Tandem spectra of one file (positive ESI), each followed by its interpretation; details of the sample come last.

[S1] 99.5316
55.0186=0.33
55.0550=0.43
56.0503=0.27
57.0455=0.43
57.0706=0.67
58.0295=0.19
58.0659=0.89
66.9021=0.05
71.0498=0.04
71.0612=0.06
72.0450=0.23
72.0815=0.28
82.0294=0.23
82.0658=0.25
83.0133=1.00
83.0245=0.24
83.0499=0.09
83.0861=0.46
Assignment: No confident match or formula. Eluted at 12.3 min.

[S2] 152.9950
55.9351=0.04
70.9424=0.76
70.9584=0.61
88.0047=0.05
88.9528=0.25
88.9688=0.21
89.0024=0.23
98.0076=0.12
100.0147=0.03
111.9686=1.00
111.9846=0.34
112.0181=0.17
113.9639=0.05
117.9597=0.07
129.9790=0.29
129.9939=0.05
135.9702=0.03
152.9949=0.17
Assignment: Reads as inorganic or metal-containing ion. Confidence 0.80. Eluted at 12.3 min.

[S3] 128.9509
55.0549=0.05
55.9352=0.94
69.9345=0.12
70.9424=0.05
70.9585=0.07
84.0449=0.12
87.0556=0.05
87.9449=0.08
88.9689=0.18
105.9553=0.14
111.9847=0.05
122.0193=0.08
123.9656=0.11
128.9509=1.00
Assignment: Reads as inorganic or metal-containing ion. Confidence 0.80. Eluted at 12.3 min.

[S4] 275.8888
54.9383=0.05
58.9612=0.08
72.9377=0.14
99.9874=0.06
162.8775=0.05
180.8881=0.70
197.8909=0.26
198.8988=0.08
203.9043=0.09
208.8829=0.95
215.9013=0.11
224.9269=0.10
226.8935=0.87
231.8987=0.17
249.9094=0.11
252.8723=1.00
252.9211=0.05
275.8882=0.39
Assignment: Reads as inorganic or metal-containing ion. Confidence 0.80. Eluted at 12.3 min.

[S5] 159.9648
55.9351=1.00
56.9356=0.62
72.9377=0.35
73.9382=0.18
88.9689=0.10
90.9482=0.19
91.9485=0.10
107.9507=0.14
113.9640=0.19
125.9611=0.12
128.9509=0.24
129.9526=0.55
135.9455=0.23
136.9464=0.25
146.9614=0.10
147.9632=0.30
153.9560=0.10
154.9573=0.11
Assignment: Reads as inorganic or metal-containing ion. Confidence 0.80. Eluted at 12.3 min.

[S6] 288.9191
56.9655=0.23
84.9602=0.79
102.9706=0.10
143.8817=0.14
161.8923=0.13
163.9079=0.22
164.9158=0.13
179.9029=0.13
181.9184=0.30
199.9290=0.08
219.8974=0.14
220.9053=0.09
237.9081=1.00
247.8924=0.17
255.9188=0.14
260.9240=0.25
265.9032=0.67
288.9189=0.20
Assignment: Reads as inorganic or metal-containing ion. Confidence 0.80. Eluted at 12.3 min.

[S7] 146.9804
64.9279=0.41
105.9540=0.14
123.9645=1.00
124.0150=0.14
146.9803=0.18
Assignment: Reads as inorganic or metal-containing ion. Confidence 0.80. Eluted at 12.3 min.

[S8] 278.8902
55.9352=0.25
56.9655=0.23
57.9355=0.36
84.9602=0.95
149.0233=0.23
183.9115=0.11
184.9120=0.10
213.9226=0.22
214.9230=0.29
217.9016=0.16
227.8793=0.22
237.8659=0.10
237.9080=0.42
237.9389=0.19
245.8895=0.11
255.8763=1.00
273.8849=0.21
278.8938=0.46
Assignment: Reads as inorganic or metal-containing ion. Confidence 0.80. Eluted at 12.3 min.

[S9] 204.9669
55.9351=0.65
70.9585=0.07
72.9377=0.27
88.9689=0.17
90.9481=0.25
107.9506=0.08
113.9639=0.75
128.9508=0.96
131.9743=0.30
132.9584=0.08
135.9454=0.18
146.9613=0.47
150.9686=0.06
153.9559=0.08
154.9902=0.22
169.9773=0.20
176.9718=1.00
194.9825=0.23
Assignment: Reads as inorganic or metal-containing ion. Confidence 0.80. Eluted at 12.3 min.

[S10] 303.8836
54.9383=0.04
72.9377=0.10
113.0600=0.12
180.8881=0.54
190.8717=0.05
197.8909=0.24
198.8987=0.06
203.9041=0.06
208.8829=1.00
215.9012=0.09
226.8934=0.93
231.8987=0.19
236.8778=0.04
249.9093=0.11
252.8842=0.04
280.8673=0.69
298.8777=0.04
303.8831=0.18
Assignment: Reads as inorganic or metal-containing ion. Confidence 0.80. Eluted at 12.3 min.

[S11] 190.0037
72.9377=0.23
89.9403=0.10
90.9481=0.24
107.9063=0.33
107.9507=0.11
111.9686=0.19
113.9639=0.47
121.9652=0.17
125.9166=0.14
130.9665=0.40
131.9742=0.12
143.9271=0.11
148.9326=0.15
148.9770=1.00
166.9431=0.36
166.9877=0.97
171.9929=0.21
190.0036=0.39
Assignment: Reads as inorganic or metal-containing ion. Confidence 0.80. Eluted at 12.3 min.

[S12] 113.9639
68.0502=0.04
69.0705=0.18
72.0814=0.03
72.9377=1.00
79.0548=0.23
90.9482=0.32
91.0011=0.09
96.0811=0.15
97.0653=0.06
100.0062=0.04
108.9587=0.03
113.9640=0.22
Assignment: Probably not a sample metabolite as such: iron adduct ion, FeC2H4NO+. Confidence 0.97. Eluted at 12.3 min.

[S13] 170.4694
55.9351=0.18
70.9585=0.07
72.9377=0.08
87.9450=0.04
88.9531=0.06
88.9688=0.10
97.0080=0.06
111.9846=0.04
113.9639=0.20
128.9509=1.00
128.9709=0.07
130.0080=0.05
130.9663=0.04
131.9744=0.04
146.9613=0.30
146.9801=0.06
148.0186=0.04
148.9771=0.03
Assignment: Reads as inorganic or metal-containing ion. Confidence 0.80. Eluted at 12.3 min.

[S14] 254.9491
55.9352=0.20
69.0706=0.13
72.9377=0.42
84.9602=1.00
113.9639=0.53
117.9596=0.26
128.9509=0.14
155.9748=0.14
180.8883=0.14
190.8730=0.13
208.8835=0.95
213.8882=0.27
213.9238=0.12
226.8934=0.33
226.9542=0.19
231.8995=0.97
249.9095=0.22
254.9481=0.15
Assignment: Probably not a sample metabolite as such: iron adduct ion, FeC4H9NO6S+. Confidence 0.77. Eluted at 12.3 min.

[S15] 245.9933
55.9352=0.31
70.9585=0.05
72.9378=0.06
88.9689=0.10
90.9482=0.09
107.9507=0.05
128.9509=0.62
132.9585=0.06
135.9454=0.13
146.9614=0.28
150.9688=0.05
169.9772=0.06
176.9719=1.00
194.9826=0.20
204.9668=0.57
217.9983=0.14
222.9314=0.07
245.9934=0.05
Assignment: Reads as inorganic or metal-containing ion. Confidence 0.80. Eluted at 12.3 min.

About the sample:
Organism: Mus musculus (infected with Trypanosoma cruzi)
MS platform: Q Exactive
Study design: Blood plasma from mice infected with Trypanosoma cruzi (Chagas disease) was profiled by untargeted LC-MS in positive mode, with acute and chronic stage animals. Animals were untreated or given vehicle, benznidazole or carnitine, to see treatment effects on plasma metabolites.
Health: chronic Chagas disease
Material: blood plasma
Latitude and longitude as deposited: 35.19 N, 97.44 W
Extract: methanol (100%)
Method: polar C18, positive mode, Q Exactive
Treatment: benznidazole
Project: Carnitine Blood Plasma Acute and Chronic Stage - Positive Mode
